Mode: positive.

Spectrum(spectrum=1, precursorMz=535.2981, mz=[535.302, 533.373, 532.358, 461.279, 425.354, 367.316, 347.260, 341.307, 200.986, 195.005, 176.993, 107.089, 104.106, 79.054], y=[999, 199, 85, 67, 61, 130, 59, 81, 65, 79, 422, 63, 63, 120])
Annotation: Ion formula probably C24H49NaO9P+. A better scan would help confirm this. RT 537 s.

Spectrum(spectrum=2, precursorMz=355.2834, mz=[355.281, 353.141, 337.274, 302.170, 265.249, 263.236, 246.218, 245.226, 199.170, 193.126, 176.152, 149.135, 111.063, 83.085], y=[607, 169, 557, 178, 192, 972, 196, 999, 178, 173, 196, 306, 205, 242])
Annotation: Probably MG 18:2, C21H38O4, as [M+H]+. RT 539 s.

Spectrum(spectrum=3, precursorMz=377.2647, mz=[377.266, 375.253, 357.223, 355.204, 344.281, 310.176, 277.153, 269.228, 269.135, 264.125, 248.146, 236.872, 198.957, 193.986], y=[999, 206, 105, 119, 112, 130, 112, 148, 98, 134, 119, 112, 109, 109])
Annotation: Ion formula probably C21H38NaO4+. Another ion of the same compound would help confirm this. RT 539 s.

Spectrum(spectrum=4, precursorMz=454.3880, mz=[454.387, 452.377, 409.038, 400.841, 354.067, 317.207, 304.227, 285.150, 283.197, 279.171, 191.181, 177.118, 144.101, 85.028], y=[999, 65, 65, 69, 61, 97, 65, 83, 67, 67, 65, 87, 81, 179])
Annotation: Ion formula probably C27H52NO4+. RT 541 s.

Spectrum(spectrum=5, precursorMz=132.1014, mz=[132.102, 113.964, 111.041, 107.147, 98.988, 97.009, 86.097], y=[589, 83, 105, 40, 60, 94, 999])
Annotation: Precursor loses CH2O2 to 86.097. C6H14NO2+; most likely C6H13NO2 as [M+H]+. No structure assigned. RT 551 s.
Structure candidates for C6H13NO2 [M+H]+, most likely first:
  Leucine, CC(C)CC(N)C(=O)O 7%
  Isoleucine, CCC(C)C(N)C(=O)O 5%
  something else 88%

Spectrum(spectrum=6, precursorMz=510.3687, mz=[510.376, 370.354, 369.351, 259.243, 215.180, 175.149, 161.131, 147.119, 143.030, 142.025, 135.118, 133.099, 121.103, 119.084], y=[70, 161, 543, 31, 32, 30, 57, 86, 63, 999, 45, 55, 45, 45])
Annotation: [M+H]+ of C29H52NO4P; a weak lead is CC(C)CCCC(C)C1CCC2C3CC=C4CC(OP(=O)(O)OCCN)CCC4(C)C3CCC12C or something close to it. A better scan would help confirm this. RT 558 s.
Structure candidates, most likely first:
  CC(C)CCCC(C)C1CCC2C3CC=C4CC(OP(=O)(O)OCCN)CCC4(C)C3CCC12C as [M+H]+ 11%
  CC(C)CCCC(C)C1CCC2C3CC=C4CC(OP5(=O)OCCO5)CCC4(C)C3CCC12C as [M+NH4]+ 5%
  something else 84%

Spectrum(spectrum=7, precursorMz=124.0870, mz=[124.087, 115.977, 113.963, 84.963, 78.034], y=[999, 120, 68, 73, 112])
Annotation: Ion formula probably C6H10N3+. A better scan would help confirm this. RT 563 s.

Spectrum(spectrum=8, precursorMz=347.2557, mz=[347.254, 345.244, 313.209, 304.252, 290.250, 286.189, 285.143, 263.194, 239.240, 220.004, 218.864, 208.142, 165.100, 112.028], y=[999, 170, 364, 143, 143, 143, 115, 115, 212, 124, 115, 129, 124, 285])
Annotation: Ion formula probably C20H36NaO3+. Another ion of the same compound would help confirm this. Much of the strong signal is not assigned to this ion. RT 564 s.

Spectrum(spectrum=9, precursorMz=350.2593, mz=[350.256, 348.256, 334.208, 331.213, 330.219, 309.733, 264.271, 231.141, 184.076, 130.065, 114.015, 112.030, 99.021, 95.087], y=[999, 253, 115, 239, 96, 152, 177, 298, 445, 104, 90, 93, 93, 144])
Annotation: By mass alone: 130.065 C9H8N+. Often a marker: 130.065 (indole methylene); isomers are possible. RT 565 s.

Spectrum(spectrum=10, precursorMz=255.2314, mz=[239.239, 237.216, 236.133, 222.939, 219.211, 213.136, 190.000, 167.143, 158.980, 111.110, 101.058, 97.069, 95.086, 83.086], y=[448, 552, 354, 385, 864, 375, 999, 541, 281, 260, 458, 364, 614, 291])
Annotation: Precursor loses 2 H2O to 219.211. The ion is C16H31O2+. Much of the strong signal is not assigned to this ion. RT 568 s.

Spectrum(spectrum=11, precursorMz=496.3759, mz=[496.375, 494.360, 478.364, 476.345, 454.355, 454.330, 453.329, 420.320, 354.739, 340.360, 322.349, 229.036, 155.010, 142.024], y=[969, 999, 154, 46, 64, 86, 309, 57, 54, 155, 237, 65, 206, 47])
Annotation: Precursor loses H2O to 478.364. Ion formula probably C25H55NO6P+. A better scan would help confirm this. RT 569 s.

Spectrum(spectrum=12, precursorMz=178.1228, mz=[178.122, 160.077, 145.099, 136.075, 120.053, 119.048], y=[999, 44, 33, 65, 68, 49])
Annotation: Precursor loses C3H6 to 136.075, C3H9N to 119.048. The ion is C11H16NO+. A better scan would help confirm this. RT 570 s.

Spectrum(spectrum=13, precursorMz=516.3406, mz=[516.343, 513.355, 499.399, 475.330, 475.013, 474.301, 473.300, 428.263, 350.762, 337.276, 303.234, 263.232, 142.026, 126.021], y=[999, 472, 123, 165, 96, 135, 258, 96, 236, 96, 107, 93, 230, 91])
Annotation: Ion formula probably C25H52NNaO6P+. A better scan would help confirm this. RT 571 s.

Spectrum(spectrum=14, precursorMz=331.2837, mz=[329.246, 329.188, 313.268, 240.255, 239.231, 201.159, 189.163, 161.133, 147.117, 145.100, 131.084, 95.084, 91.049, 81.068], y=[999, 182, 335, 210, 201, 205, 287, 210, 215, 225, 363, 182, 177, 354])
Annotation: The ion is C19H39O4+. A better scan would help confirm this. Much of the strong signal is not assigned to this ion. RT 574 s.

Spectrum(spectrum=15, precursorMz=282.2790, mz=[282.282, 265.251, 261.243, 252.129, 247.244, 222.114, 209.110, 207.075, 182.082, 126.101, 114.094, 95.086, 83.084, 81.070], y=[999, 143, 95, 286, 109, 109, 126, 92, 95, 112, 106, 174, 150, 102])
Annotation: Precursor loses NH3 to 265.251. By mass alone: 81.070 C6H9+. RT 575 s.

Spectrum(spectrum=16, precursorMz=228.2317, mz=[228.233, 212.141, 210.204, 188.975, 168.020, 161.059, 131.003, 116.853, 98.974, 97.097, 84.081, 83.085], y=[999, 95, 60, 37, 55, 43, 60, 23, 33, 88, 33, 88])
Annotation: The ion is C14H30NO+. A better scan would help confirm this. RT 576 s.

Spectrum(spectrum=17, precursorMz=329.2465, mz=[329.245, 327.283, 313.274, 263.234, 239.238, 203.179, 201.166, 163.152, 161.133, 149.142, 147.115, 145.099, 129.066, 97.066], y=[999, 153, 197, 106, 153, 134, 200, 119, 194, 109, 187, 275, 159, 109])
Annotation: The ion is C22H33O2+. A better scan would help confirm this. Much of the strong signal is not assigned to this ion. RT 576 s.

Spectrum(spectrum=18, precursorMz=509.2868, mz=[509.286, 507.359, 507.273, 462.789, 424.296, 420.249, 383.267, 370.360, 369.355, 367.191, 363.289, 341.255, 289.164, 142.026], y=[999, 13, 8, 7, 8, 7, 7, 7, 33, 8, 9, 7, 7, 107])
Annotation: Ion formula probably C29H42NaO6+. A better scan would help confirm this. RT 576 s.

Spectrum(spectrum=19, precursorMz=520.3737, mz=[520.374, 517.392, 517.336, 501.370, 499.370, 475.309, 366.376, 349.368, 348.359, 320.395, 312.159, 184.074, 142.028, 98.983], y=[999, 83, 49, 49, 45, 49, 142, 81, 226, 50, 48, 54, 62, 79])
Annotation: Ion formula probably C27H55NO6P+. A better scan would help confirm this. RT 579 s.

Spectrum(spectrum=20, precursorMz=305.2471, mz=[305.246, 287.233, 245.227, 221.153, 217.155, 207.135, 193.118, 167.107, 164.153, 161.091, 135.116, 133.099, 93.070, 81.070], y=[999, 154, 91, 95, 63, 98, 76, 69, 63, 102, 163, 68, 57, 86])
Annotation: Precursor loses C2H4O2 to 245.227. The ion is C20H33O2+. RT 582 s.

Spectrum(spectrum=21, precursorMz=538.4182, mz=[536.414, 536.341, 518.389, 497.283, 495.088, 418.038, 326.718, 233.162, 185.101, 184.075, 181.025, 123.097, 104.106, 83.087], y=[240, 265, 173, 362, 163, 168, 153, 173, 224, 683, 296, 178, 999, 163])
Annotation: By mass alone: 104.106 C5H14NO+. Often a marker: 104.106 (choline); isomers are possible. RT 582 s.

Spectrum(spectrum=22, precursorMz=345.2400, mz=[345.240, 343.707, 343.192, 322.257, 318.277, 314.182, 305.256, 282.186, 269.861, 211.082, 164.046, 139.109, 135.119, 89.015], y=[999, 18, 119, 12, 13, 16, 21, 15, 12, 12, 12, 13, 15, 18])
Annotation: The ion is C20H34NaO3+. Another ion of the same compound would help confirm this. RT 584 s.

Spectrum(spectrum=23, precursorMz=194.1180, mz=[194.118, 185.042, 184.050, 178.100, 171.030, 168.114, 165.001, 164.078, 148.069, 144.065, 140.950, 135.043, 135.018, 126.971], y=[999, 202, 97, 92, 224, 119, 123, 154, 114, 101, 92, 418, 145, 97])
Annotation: Ion formula probably C11H16NO2+. A better scan would help confirm this. RT 584 s.

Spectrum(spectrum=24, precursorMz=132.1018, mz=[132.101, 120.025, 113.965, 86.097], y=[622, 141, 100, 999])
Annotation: Precursor loses CH2O2 to 86.097. [M+H]+ of C6H13NO2; a weak lead is Leucine, CC(C)CC(N)C(=O)O or something close to it. RT 585 s.
Structure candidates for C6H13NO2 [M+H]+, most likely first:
  Leucine, CC(C)CC(N)C(=O)O 64%
  Isoleucine, CCC(C)C(N)C(=O)O 6%
  something else 30%

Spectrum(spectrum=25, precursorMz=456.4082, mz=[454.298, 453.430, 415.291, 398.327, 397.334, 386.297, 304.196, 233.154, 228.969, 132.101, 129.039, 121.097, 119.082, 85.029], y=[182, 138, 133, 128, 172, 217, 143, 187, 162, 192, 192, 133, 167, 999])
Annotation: Precursor loses C3H9N to 397.334. By mass alone: 132.101 C6H14NO2+, 121.097 C4H13N2O2+, 119.082 C4H11N2O2+, 85.029 C4H5O2+. RT 586 s.

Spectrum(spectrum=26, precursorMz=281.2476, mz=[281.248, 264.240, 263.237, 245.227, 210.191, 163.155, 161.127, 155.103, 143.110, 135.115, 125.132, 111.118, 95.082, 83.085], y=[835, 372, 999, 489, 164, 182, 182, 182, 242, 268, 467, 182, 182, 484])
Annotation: Precursor loses H2O to 263.237, 2 H2O to 245.227. The ion is C18H33O2+. RT 586 s.

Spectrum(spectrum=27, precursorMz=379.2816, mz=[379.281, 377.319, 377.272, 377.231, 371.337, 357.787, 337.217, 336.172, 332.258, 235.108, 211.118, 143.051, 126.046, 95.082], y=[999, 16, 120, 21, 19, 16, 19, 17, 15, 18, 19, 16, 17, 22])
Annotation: Ion formula probably C21H40NaO4+. Possibly formed in the source. RT 588 s.

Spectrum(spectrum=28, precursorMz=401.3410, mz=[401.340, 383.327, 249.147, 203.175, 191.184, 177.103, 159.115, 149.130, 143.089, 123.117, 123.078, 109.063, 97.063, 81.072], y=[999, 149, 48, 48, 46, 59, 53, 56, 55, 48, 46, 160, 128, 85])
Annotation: Ion formula probably C27H45O2+. RT 589 s.

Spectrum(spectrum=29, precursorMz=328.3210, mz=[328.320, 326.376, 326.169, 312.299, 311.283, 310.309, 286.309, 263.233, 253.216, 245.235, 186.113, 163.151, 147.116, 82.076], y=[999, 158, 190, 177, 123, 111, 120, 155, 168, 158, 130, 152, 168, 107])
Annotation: Precursor loses H2O to 310.309. Ion formula probably C20H42NO2+. RT 594 s.

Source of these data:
Sample origin: Mus musculus
Mass spectrometer: maXis
Preparation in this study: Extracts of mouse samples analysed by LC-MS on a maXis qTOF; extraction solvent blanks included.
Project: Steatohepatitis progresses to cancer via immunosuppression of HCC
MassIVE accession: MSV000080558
